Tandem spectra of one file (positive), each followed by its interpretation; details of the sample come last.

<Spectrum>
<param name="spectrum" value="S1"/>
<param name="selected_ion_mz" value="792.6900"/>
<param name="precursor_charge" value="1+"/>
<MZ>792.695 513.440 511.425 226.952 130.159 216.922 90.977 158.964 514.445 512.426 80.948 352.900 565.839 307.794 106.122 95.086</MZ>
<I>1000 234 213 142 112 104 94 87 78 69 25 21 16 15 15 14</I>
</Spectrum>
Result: No confident match or formula. tR 11.6 min.

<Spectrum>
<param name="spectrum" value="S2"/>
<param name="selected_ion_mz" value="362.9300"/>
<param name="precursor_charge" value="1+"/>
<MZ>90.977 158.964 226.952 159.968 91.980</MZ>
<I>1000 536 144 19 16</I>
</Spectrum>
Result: Likely salt cluster ion: C2H9O10SNa6+. tR 11.7 min.

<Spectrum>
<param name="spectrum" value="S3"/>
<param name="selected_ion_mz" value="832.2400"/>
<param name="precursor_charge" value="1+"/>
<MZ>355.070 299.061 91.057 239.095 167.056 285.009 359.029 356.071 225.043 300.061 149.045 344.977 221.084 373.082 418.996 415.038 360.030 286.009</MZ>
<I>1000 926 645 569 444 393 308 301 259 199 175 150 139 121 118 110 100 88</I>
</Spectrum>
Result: Likely siloxane background ion. tR 11.7 min.

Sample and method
Acquired on: Q Exactive
Method: positive mode
Run type: blank
Project: Marine DOM Hawaii K-Bay Survey
Tags: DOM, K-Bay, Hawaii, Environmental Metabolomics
